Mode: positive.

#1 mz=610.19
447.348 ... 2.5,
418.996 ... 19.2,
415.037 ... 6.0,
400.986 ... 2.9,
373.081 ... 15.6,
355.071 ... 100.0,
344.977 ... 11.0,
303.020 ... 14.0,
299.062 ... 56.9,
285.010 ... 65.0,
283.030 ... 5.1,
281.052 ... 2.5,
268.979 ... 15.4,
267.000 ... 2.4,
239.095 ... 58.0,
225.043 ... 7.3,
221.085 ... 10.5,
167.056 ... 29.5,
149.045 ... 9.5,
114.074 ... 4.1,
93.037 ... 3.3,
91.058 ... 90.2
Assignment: Reads as siloxane background ion. Confidence 0.95. Observed at 12.4 min.

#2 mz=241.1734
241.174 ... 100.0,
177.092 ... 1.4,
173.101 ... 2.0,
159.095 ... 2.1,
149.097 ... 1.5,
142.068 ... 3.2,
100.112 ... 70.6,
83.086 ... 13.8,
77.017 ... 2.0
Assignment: By mass alone: 100.112 C6H14N+, 83.086 C6H11+. No formula scored well. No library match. Observed at 9.7 min.

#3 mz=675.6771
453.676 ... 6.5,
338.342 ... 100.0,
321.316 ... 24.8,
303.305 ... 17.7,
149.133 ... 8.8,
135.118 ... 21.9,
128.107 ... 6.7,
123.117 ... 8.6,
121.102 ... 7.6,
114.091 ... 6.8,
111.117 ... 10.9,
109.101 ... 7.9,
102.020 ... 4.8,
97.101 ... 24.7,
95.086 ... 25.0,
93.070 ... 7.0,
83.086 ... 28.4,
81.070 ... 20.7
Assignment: The ion at 338.342 would be the monomer if this is a proton-bound dimer. By mass alone: 149.133 C11H17+, 135.118 C10H15+, 128.107 C7H14NO+, 123.117 C9H15+, 121.102 C9H13+, 114.091 C6H12NO+, 111.117 C8H15+, 109.101 C8H13+, 97.101 C7H13+, 95.086 C7H11+, 93.070 C7H9+, 83.086 C6H11+, 81.070 C6H9+. No formula scored well. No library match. Observed at 12.4 min.

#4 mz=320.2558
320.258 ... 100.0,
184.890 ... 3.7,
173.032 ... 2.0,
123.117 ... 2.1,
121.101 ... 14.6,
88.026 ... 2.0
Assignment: By mass alone: 123.117 C9H15+. No formula scored well. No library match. Observed at 10.5 min.

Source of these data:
Source given for the study: environmental samples
Acquired on: Q Exactive
This injection: method: C18 reverse phase, positive ESI, Q Exactive; extract: PPL solid-phase extraction, methanol elution; latitude and longitude as deposited: 34.85 N, 121.48 W; material: seawater dissolved organic matter
Data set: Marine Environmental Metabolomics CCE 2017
